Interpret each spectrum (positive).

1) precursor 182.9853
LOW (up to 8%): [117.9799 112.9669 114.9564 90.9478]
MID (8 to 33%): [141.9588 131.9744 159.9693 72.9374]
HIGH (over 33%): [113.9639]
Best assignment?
Likely inorganic or metal-containing ion. (p = 0.80). tR 2.4 min.

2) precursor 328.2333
LOW (up to 8%): [177.1124 [C8H17O4+] 191.1280 87.0443 [C4H7O2+] 312.2102]
MID (8 to 33%): [59.0497 [C3H7O+] 311.2069 [C14H31O7+ (NH3 lost)] 147.1017 [C7H15O3+] 103.0754 [C5H11O2+]]
HIGH (over 33%): [89.0599 [C4H9O2+] 133.0861 [C6H13O3+]]
Which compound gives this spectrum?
[M+NH4]+ of C14H30O7; best candidate, uncertain: COCCOCCOCCOCCOCCOCCOC. Class: Organooxygen compounds. (p = 0.60). tR 2.4 min.
Chance of each structure for C14H30O7 [M+NH4]+: 0.60 COCCOCCOCCOCCOCCOCCOC; 0.40 something else

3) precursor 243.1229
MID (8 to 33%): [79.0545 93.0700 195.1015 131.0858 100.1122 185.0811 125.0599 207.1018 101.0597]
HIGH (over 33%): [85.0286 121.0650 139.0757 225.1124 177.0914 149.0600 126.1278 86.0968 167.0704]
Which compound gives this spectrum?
Precursor loses H2O to 225.1124, 2 H2O to 207.1018. Small ions: 139.0757 C8H11O2+, 125.0599 C7H9O2+, 121.0650 C8H9O+, 101.0597 C5H9O2+, 100.1122 C6H14N+, 93.0700 C7H9+, 86.0968 C5H12N+, 85.0286 C4H5O2+, 79.0545 C6H7+. tR 2.3 min.

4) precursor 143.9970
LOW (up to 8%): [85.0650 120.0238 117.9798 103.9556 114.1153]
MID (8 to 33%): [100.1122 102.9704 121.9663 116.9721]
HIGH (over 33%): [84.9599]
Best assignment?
Likely inorganic or metal-containing ion. (p = 0.80). tR 2.3 min.

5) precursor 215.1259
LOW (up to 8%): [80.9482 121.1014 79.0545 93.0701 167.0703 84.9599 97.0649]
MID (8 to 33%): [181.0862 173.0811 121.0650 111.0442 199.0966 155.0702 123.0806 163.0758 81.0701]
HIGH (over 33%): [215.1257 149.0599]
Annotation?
Small ions: 155.0702 C8H11O3+, 97.0649 C6H9O+. tR 2.4 min.

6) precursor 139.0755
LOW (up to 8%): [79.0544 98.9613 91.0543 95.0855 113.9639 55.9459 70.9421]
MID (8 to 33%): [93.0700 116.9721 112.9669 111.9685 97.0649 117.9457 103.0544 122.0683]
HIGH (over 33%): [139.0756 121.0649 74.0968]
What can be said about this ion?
Ion C8H11O2+, likely [M+H]+ of C8H10O2; structure open. tR 2.4 min.

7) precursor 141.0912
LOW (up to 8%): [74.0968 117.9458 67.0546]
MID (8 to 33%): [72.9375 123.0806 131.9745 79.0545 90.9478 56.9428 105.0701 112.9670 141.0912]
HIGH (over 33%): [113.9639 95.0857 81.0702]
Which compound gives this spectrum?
Composition C8H13O2+; not identified further. Much of the strong signal is not assigned to this ion. tR 2.3 min.

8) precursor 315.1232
MID (8 to 33%): [105.0336 [C7H5O+ benzoyl] 150.0633]
HIGH (over 33%): [149.0599 [C9H9O2+ from *CCOC(=O)c1ccccc1]]
Annotation?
[M+H]+ of C18H18O5, probably Diethylene glycol dibenzoate, O=C(OCCOCCOC(=O)c1ccccc1)c1ccccc1. (p = 0.84). tR 2.6 min.
Chance of each structure for C18H18O5 [M+H]+: 0.84 Diethylene glycol dibenzoate, O=C(OCCOCCOC(=O)c1ccccc1)c1ccccc1; 0.16 something else

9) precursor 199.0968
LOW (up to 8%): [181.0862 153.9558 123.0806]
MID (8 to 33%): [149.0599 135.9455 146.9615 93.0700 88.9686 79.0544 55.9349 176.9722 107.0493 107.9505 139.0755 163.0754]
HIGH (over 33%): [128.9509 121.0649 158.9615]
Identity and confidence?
Ion C10H15O4+, likely [M+H]+ of C10H14O4; structure open. Much of the strong signal is not assigned to this ion. tR 2.4 min.

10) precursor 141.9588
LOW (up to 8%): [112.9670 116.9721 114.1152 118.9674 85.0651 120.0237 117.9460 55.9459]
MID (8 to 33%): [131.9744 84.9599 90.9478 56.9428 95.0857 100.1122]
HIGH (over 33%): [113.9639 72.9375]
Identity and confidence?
Likely inorganic or metal-containing ion. (p = 0.80). tR 2.5 min.

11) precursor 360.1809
MID (8 to 33%): [164.0789]
HIGH (over 33%): [163.0756 [C10H11O2+] 105.0336 [C7H5O+]]
Best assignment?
[M+NH4]+ of C20H22O5; best candidate, uncertain: Di(propylene glycol) dibenzoate, CC(COCC(C)OC(=O)c1ccccc1)OC(=O)c1ccccc1. Class: Benzene and substituted derivatives. (p = 0.63). tR 2.5 min.
Chance of each structure for C20H22O5 [M+NH4]+: 0.63 Di(propylene glycol) dibenzoate, CC(COCC(C)OC(=O)c1ccccc1)OC(=O)c1ccccc1; 0.14 2-(2-benzoyloxypropoxy)propyl benzoate, CC(COC(=O)c1ccccc1)OCC(C)OC(=O)c1ccccc1; 0.06 2-(1-benzoyloxypropan-2-yloxy)propyl benzoate, CC(COC(=O)c1ccccc1)OC(C)COC(=O)c1ccccc1; 0.04 3-(3-benzoyloxypropoxy)propyl benzoate, O=C(OCCCOCCCOC(=O)c1ccccc1)c1ccccc1; 0.13 something else

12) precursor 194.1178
LOW (up to 8%): [89.0598 172.9776 149.9617 136.0476 131.9511 125.9642 83.9299 135.1168 [C10H15+ (CHNO2 lost)] 59.0498 [C3H7O+] 73.0288 [C3H5O2+] 93.0699 [C7H9+] 126.9723 135.0807 [C9H11O+ (C2H5NO lost)] 147.9670 105.0333 [C7H5O+ (C4H11NO lost)]]
MID (8 to 33%): [58.0657 [C3H8N+]]
HIGH (over 33%): [194.1177 [C11H16NO2+ precursor] 135.0442 [C8H7O2+ (C3H9N lost)]]
Which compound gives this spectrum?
Tentative composition C11H16NO2+. (p = 0.66). tR 2.5 min.
Chance of each structure for C11H16NO2 [M]+: 0.36 (3-carboxyphenyl)methyl-trimethylazanium, C[N+](C)(C)Cc1cccc(C(=O)O)c1; 0.05 (4-carboxyphenyl)methyl-trimethylazanium, C[N+](C)(C)Cc1ccc(C(=O)O)cc1; 0.59 something else

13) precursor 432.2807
LOW (up to 8%): [87.0442 [C4H7O2+] 134.0896 90.0632]
MID (8 to 33%): [177.1120 [C8H17O4+ from *CCOCCOCCOCCO] 415.2539 [C18H39O10+ (NH3 lost)]]
HIGH (over 33%): [89.0599 [C4H9O2+ from *CCOCCO] 133.0861 [C6H13O3+ from *CCOCCOCCO]]
Best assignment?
[M+NH4]+ of C18H38O10, probably Nonaethylene glycol, OCCOCCOCCOCCOCCOCCOCCOCCOCCO. Class: Organooxygen compounds. (p = 0.86). tR 2.3 min.
Chance of each structure for C18H38O10 [M+NH4]+: 0.86 Nonaethylene glycol, OCCOCCOCCOCCOCCOCCOCCOCCOCCO; 0.14 something else

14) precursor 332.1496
MID (8 to 33%): [150.0632 105.0337 [C7H5O+]]
HIGH (over 33%): [149.0600 [C9H9O2+]]
Annotation?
[M+NH4]+ of C18H18O5; probably Diethylene glycol dibenzoate, O=C(OCCOCCOC(=O)c1ccccc1)c1ccccc1 or a near isomer. Class: Benzene and substituted derivatives. (p = 0.89). tR 2.5 min.
Chance of each structure for C18H18O5 [M+NH4]+: 0.49 Diethylene glycol dibenzoate, O=C(OCCOCCOC(=O)c1ccccc1)c1ccccc1; 0.51 something else

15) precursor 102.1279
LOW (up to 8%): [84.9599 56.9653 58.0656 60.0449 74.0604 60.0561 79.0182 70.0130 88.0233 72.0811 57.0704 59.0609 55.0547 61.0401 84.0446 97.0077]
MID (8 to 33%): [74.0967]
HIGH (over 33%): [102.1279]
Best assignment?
Ion C6H16N+, likely [M+H]+ of C6H15N; structure open. tR 2.2 min.

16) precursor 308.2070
LOW (up to 8%): [141.0908 [C8H13O2+] 177.0914 [C11H13O2+] 81.0701 [C6H9+] 240.1311 111.0444 [C6H7O2+] 195.1017 [C11H15O3+] 124.0840 61.0090]
MID (8 to 33%): [187.0969 169.0862 [C9H13O3+] 228.1316 213.1123 [C11H17O4+ (C3H13NO2 lost)]]
HIGH (over 33%): [227.1280 [C12H19O4+ (C2H11NO2 lost)] 151.0754 [C9H11O2+] 123.0806 [C8H11O+]]
Which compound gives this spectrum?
Ion C14H30NO6+, likely [M+NH4]+ of C14H26O6; structure open. (p = 0.78). tR 2.4 min.

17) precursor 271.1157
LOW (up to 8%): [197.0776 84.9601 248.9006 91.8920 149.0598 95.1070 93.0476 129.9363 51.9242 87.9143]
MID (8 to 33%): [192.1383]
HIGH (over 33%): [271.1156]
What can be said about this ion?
Composition C11H20NaO6+; not identified further. Another ion of the same compound would help confirm this. tR 2.3 min.

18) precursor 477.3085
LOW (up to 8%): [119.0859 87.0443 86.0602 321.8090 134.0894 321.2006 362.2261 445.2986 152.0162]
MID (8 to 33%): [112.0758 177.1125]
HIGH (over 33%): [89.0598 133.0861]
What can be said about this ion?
[M+NH4]+ of C20H42O11; best candidate, uncertain: decaethylene glycol, OCCOCCOCCOCCOCCOCCOCCOCCOCCOCCO. What was isolated is the M+1 isotope of that ion. (p = 0.57). tR 2.4 min.

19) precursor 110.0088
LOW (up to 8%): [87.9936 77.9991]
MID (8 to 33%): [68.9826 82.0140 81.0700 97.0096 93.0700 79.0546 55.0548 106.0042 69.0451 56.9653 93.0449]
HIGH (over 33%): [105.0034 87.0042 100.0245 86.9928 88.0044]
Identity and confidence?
Probably not a sample metabolite as such: magnesium adduct ion, MgC3H4NO2+. (p = 0.96). tR 2.4 min.

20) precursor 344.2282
LOW (up to 8%): [328.2047]
MID (8 to 33%): [327.2021 [C14H31O8+ (NH3 lost)] 164.0790 177.1124 [C8H17O4+ from *CCOCCOCCOCCO] 140.0682 106.0370 149.0601 [C9H9O2+]]
HIGH (over 33%): [89.0599 [C4H9O2+ from *CCOCCO] 133.0861 [C6H13O3+ from *CCOCCOCCO] 163.0755 [C10H11O2+] 105.0337 [C7H5O+]]
Best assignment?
[M+NH4]+ of C14H30O8, probably heptaethylene glycol, OCCOCCOCCOCCOCCOCCOCCO. Class: Organooxygen compounds. (p = 0.88). tR 2.2 min.
Chance of each structure for C14H30O8 [M+NH4]+: 0.88 heptaethylene glycol, OCCOCCOCCOCCOCCOCCOCCO; 0.12 something else

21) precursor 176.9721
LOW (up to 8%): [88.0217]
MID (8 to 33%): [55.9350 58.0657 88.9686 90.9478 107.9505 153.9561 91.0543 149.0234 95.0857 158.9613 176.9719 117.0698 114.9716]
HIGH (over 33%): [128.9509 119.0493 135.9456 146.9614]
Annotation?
Likely inorganic or metal-containing ion. (p = 0.80). tR 2.4 min.

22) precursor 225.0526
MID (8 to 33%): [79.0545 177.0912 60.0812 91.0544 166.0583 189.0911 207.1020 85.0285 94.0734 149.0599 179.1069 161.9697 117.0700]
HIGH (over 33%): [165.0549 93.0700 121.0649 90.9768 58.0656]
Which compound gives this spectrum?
Composition C9H14KO4+; not identified further. Another ion of the same compound would help confirm this. tR 2.3 min.

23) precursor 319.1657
LOW (up to 8%): [86.0320 131.0687 177.0744]
MID (8 to 33%): [176.0708 [C10H10NO2+] 260.0925 [C14H14NO4+ (C3H9N lost)] 60.0813 [C3H10N+] 144.1020 [C7H14NO2+]]
HIGH (over 33%): [85.0286 [C4H5O2+] 130.0654 [C9H8N+] 319.1657 [C17H23N2O4+ precursor]]
What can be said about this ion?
[M+H]+ of C17H22N2O4; best candidate, uncertain: C[N+](C)(C)CC(CC(=O)[O-])OC(=O)Cc1c[nH]c2ccccc12. Class: Indoles and derivatives. (p = 0.62). tR 2.4 min.
Chance of each structure for C17H22N2O4 [M+H]+: 0.62 C[N+](C)(C)CC(CC(=O)[O-])OC(=O)Cc1c[nH]c2ccccc12; 0.38 something else

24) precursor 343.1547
MID (8 to 33%): [89.0599 133.0862 164.0790 327.2016]
HIGH (over 33%): [163.0756 [C10H11O2+] 105.0337 [C7H5O+]]
What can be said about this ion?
[M+H]+ of C20H22O5; best candidate, uncertain: Di(propylene glycol) dibenzoate, CC(COCC(C)OC(=O)c1ccccc1)OC(=O)c1ccccc1. Class: Benzene and substituted derivatives. (p = 0.59). tR 2.2 min.
Chance of each structure for C20H22O5 [M+H]+: 0.59 Di(propylene glycol) dibenzoate, CC(COCC(C)OC(=O)c1ccccc1)OC(=O)c1ccccc1; 0.11 2-(2-benzoyloxypropoxy)propyl benzoate, CC(COC(=O)c1ccccc1)OCC(C)OC(=O)c1ccccc1; 0.10 3-(3-benzoyloxypropoxy)propyl benzoate, O=C(OCCCOCCCOC(=O)c1ccccc1)c1ccccc1; 0.09 2-(1-benzoyloxypropan-2-yloxy)propyl benzoate, CC(COC(=O)c1ccccc1)OC(C)COC(=O)c1ccccc1; 0.11 something else

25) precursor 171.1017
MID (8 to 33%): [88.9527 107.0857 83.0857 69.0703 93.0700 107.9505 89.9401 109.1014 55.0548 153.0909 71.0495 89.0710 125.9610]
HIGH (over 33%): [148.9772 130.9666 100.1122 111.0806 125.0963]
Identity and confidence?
Ion C9H15O3+, likely [M+H]+ of C9H14O3; structure open. Much of the strong signal is not assigned to this ion. tR 2.4 min.

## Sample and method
Source: Mus musculus
Acquired on: Q Exactive
Run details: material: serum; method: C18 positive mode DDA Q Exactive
Title: Maternal Infant Mouse Antibiotics
Tags: antibiotics, milk
